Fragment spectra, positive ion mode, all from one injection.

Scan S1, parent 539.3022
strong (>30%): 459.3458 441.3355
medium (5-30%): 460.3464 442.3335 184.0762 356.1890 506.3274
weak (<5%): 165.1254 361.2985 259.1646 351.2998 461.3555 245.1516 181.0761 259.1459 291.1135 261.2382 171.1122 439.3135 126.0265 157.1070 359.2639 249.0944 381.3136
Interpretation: Likely formula C27H48O7S ([M+Na]+, ion C27H48NaO7S+). Likely class: Steroids and steroid derivatives. This scan alone may not settle the call. (p = 0.85). It comes off at 5.2 min.

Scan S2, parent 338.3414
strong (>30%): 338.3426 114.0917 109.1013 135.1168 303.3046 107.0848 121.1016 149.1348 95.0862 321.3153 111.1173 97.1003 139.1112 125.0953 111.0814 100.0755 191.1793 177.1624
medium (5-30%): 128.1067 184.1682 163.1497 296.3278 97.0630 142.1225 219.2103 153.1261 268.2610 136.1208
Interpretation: Tentatively the lipid FA 22:1 amide (C22H43NO, [M+H]+). (p = 0.51). It comes off at 8.2 min.

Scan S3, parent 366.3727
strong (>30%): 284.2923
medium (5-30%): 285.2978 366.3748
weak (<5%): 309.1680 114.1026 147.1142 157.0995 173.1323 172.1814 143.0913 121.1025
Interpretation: Ion formula C24H48NO+; adduct and structure open. This scan alone may not settle the call. It comes off at 8.6 min.

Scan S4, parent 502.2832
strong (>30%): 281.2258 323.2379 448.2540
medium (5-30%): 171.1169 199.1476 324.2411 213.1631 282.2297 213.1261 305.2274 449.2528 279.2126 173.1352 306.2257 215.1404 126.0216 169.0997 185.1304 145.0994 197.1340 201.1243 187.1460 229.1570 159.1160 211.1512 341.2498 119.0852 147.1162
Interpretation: Ion formula C25H44NO7S+; adduct and structure open. This scan alone may not settle the call. It comes off at 3.9 min.

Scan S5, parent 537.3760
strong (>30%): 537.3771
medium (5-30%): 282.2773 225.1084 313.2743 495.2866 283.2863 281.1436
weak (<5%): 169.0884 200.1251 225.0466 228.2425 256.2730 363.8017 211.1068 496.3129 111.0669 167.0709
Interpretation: Best ion formula, uncertain: C29H54NaO7+. This scan alone may not settle the call. It comes off at 8.2 min.

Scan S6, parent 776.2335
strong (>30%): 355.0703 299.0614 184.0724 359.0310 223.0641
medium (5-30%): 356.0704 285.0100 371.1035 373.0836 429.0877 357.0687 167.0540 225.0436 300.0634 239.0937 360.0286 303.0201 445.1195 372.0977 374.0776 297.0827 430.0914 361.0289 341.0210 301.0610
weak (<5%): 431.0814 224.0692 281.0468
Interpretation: Reads as siloxane background ion. (p = 0.95). It comes off at 8.9 min.

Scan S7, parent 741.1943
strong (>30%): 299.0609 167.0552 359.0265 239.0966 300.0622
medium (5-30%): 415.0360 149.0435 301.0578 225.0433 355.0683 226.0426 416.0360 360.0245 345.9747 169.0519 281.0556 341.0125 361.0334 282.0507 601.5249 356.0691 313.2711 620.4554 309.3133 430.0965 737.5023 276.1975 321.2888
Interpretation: Reads as siloxane background ion. (p = 0.95). It comes off at 8.9 min.

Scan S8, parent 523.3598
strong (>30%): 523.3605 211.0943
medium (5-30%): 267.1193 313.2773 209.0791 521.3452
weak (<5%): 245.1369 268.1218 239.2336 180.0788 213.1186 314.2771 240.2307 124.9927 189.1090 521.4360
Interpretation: Best ion formula, uncertain: C28H52NaO7+. (p = 0.52). It comes off at 7.6 min.

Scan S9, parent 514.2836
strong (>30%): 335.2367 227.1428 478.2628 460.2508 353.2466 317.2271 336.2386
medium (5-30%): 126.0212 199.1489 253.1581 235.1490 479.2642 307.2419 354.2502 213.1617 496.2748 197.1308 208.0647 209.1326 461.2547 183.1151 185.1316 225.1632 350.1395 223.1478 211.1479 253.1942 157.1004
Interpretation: Assigned ions: 478.2628 C26H40NO5S+, 460.2508 C26H38NO4S+, 353.2466 C24H33O2+, 335.2367 C24H31O+, 317.2271 C24H29+, 227.1428 C16H19O+. [M+H]+ of C26H43NO7S; best candidate, uncertain: 7-oxo-taurodeoxycholate, CC(CCC(=O)NCCS(=O)(=O)O)C1CCC2C3C(=O)CC4CC(O)CCC4(C)C3CC(O)C12C. Likely class: Steroids and steroid derivatives. (p = 0.70). It comes off at 3.9 min.
Possible structures for C26H43NO7S [M+H]+ (probability): 7-oxo-taurodeoxycholate, CC(CCC(=O)NCCS(=O)(=O)O)C1CCC2C3C(=O)CC4CC(O)CCC4(C)C3CC(O)C12C 0.70; not listed 0.30

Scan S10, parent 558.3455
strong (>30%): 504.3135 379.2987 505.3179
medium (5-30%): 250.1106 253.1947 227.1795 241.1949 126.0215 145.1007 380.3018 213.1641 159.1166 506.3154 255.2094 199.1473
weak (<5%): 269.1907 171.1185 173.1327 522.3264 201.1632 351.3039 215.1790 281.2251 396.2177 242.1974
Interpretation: Main product ions: 504.3135 C29H46NO4S+, 379.2987 C27H39O+, 253.1947 C19H25+, 250.1106 C10H20NO4S+. Tentatively CC(CCCC(C)C1CCC2C3C(O)CC4CC(O)CCC4(C)C3CC(O)C12C)C(=O)NCCS(=O)(=O)O or a related isomer (C29H51NO7S, [M+H]+). Likely class: Steroids and steroid derivatives. (p = 0.51). It comes off at 4.7 min.
Possible structures for C29H51NO7S [M+H]+ (probability): CC(CCCC(C)C1CCC2C3C(O)CC4CC(O)CCC4(C)C3CC(O)C12C)C(=O)NCCS(=O)(=O)O 0.27; CC(CCCC(C)C1C(O)CC2C3C(O)CC4CC(O)CCC4(C)C3CCC21C)C(=O)NCCS(=O)(=O)O (in silico) 0.06; CC(CCCC(C)C1CCC2C3C(O)CC4CC(O)CC(O)C4(C)C3CCC12C)C(=O)NCCS(=O)(=O)O 0.05; not listed 0.62

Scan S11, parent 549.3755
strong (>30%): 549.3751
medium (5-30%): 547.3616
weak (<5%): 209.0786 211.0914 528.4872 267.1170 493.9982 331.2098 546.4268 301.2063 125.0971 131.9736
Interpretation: Best ion formula, uncertain: C30H54NaO7+. It comes off at 7.7 min.

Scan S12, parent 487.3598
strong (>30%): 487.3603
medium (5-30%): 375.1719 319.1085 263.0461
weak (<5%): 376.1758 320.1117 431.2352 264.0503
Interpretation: Best ion formula, uncertain: C25H52NaO7+. This ion alone may not settle the call. It comes off at 6.8 min.

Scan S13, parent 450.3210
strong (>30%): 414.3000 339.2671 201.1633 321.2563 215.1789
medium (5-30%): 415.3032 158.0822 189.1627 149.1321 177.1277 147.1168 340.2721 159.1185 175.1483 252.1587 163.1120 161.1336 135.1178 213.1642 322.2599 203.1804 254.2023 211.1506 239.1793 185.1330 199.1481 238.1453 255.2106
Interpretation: Likely Glycoursodeoxycholic acid, CC(CCC(=O)NCC(=O)O)C1CCC2C3C(O)CC4CC(O)CCC4(C)C3CCC12C (C26H43NO5, [M+H]+). Likely class: Steroids and steroid derivatives. (p = 0.83). It comes off at 5.0 min.
Possible structures for C26H43NO5 [M+H]+ (probability): Glycoursodeoxycholic acid, CC(CCC(=O)NCC(=O)O)C1CCC2C3C(O)CC4CC(O)CCC4(C)C3CCC12C 0.83; glycodeoxycholic acid, CC(CCC(=O)NCC(=O)O)C1CCC2C3CCC4CC(O)CCC4(C)C3CC(O)C12C 0.03; not listed 0.14

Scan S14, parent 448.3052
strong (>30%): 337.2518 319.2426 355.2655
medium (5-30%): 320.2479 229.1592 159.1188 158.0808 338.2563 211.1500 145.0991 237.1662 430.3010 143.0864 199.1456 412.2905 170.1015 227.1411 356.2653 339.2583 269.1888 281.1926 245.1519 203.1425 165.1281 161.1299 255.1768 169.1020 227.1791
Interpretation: Ion formula C26H42NO5+; adduct and structure open. This scan alone may not settle the call. It comes off at 4.7 min.

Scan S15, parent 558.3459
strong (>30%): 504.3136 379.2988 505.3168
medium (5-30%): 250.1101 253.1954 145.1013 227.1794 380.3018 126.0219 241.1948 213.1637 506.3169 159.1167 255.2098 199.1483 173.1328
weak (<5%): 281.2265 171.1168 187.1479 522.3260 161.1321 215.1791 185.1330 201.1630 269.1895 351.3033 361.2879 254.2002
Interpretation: Tentatively CC(CCCC(C)C1CCC2C3C(O)CC4CC(O)CCC4(C)C3CC(O)C12C)C(=O)NCCS(=O)(=O)O or a related isomer (C29H51NO7S, [M+H]+). Likely class: Steroids and steroid derivatives. (p = 0.51). It comes off at 4.8 min.
Possible structures for C29H51NO7S [M+H]+ (probability): CC(CCCC(C)C1CCC2C3C(O)CC4CC(O)CCC4(C)C3CC(O)C12C)C(=O)NCCS(=O)(=O)O 0.27; CC(CCCC(C)C1C(O)CC2C3C(O)CC4CC(O)CCC4(C)C3CCC21C)C(=O)NCCS(=O)(=O)O (in silico) 0.06; CC(CCCC(C)C1CCC2C3C(O)CC4CC(O)CC(O)C4(C)C3CCC12C)C(=O)NCCS(=O)(=O)O 0.05; not listed 0.62

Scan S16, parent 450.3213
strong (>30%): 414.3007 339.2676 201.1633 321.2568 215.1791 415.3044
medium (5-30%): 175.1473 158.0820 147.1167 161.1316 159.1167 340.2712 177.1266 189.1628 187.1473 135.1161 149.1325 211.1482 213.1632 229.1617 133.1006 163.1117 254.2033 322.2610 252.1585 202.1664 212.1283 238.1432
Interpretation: Fragments: 414.3007 C26H40NO3+, 339.2676 C24H35O+, 321.2568 C24H33+, 215.1791 C16H23+, 201.1633 C15H21+, 175.1473 C13H19+. Likely Glycoursodeoxycholic acid, CC(CCC(=O)NCC(=O)O)C1CCC2C3C(O)CC4CC(O)CCC4(C)C3CCC12C (C26H43NO5, [M+H]+). Likely class: Steroids and steroid derivatives. (p = 0.84). It comes off at 5.0 min.
Possible structures for C26H43NO5 [M+H]+ (probability): Glycoursodeoxycholic acid, CC(CCC(=O)NCC(=O)O)C1CCC2C3C(O)CC4CC(O)CCC4(C)C3CCC12C 0.84; glycodeoxycholic acid, CC(CCC(=O)NCC(=O)O)C1CCC2C3CCC4CC(O)CCC4(C)C3CC(O)C12C 0.03; not listed 0.13

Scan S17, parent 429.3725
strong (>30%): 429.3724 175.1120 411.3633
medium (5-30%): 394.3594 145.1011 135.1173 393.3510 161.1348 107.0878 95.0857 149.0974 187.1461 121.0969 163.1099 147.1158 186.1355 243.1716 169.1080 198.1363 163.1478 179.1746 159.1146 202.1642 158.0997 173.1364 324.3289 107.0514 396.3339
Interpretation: Peaks explained: 411.3633 C29H47O+, 175.1120 C12H15O+. Ion formula C29H49O2+; adduct and structure open. It comes off at 8.4 min.

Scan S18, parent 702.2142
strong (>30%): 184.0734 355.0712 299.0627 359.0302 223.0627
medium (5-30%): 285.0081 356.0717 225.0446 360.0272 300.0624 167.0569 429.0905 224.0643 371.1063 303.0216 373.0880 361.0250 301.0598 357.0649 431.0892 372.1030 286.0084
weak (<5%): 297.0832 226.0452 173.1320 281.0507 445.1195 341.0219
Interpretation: Reads as siloxane background ion. (p = 0.95). It comes off at 8.5 min.

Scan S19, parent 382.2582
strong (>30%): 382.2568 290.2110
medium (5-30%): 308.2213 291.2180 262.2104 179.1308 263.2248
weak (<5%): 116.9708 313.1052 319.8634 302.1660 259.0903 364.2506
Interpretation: Likely formula C21H35NO5 ([M+H]+, ion C21H36NO5+). (p = 0.85). It comes off at 3.8 min.

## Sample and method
Species named by the depositors: Chordata
Mass spectrometer: maXis
Run details: extract: methanol (100%); health: no disease reported; method: C18 reverse phase, ESI positive, maXis Impact HD; animal group: birds; material: feces (bile acid extract)
Study: TEST Bile Acids
Keywords: Bile Acids
